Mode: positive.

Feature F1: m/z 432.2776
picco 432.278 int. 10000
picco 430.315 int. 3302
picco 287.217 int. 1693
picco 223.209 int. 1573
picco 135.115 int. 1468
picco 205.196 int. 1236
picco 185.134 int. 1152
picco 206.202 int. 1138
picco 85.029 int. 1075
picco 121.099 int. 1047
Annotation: No confident formula. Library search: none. RT 326 s.

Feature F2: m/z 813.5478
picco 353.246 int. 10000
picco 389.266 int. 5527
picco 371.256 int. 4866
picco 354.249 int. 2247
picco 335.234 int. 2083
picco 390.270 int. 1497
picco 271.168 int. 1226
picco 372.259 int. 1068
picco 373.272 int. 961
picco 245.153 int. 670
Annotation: Composition C48H77O10+; not identified further. A better scan would help confirm this. Estimated probability 0.98. RT 306 s.
Annotated peaks: 373.272 = C24H37O3+; 371.256 = C24H35O3+; 353.246 = C24H33O2+; 271.168 = C18H23O2+; 245.153 = C16H21O2+

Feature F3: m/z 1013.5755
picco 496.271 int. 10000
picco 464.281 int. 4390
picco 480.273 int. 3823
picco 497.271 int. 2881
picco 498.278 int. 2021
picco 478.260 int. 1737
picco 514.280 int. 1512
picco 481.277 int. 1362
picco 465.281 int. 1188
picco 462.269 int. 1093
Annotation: Best ion formula, uncertain: C52H89N2O13S2+. Another ion of the same compound would help confirm this. Estimated probability 0.90. RT 271 s.

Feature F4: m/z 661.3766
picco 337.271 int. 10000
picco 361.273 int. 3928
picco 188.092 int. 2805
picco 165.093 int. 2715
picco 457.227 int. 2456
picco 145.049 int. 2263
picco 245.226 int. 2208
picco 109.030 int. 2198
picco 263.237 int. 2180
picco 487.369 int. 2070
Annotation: No confident formula. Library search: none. RT 371 s.

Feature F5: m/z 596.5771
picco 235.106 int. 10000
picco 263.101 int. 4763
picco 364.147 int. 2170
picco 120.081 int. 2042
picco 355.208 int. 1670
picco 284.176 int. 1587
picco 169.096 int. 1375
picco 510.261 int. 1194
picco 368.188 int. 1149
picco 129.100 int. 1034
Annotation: Fragments with one fitting formula: 120.081 C8H10N+. No confident formula. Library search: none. RT 290 s.

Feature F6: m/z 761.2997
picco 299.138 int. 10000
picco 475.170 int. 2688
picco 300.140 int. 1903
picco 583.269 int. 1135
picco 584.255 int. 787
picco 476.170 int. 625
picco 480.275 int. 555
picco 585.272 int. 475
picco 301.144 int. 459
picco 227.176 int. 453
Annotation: [M+H]+ of C39H44N4O12; a weak lead is Bilirubin glucuronide, C=CC1=C(C)C(=Cc2[nH]c(Cc3[nH]c(C=C4NC(=O)C(C)=C4C=C)c(C)c3CCC(=O)O)c(CCC(=O)OC3OC(C(=O)O)C(O)C(O)C3O)c2C)NC1=O or something close to it. Likely class: Tetrapyrroles and derivatives. Estimated probability 0.52. RT 303 s.
Annotated peaks: 585.272 = C33H37N4O6+; 584.255 = C37H34N3O4+; 480.275 = C29H38NO5+; 476.170 = C27H26NO7+; 475.170 = C23H27N2O9+; 299.138 = C17H19N2O3+; 227.176 = C12H23N2O2+
Possible structures for C39H44N4O12 [M+H]+ (probability): Bilirubin glucuronide, C=CC1=C(C)C(=Cc2[nH]c(Cc3[nH]c(C=C4NC(=O)C(C)=C4C=C)c(C)c3CCC(=O)O)c(CCC(=O)OC3OC(C(=O)O)C(O)C(O)C3O)c2C)NC1=O: 0.22; mono(glucosyluronic acid)bilirubin, C=CC1=C(C)C(=Cc2[nH]c(Cc3[nH]c(C=C4NC(=O)C(C)=C4C=C)c(C)c3CCC(=O)OC3OC(C(=O)O)C(O)C(O)C3O)c(CCC(=O)O)c2C)NC1=O: 0.21; C=CC1=C(C)C(=Cc2[nH]c(Cc3[nH]c(C=C4NC(=O)C(C)=C4C=C)c(C)c3CCC(=O)O)c(CCC(=O)OC3C(O)C(O)OC(C(=O)O)C3O)c2C)NC1=O: 0.03; C=CC1=C(C)C(=Cc2[nH]c(Cc3[nH]c(C=C4NC(=O)C(C)=C4C=C)c(C)c3CCC(=O)O)c(CCC(=O)OC3C(O)OC(C(=O)O)C(O)C3O)c2C)NC1=O: 0.03; other: 0.51

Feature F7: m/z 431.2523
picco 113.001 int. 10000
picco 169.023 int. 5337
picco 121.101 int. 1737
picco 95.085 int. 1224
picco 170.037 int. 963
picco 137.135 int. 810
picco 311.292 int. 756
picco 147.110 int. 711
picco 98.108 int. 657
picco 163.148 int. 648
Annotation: Fragments with one fitting formula: 169.023 C6H5N2O4+, 163.148 C12H19+, 121.101 C9H13+, 95.085 C7H11+. No confident formula. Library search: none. RT 447 s.

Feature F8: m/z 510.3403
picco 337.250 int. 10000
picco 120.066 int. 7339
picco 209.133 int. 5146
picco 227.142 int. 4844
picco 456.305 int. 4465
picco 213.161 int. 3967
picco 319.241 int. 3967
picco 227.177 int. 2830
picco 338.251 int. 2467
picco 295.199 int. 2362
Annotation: Fragments with one fitting formula: 120.066 C4H10NO3+. No confident formula. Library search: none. RT 294 s.

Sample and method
Species: Mus musculus
Mass spectrometer: maXis 4G
Treatment: vehicle
Extract: methanol-water (7:3)
Material: jejunum
Dataset: Bile acids gavage experiment
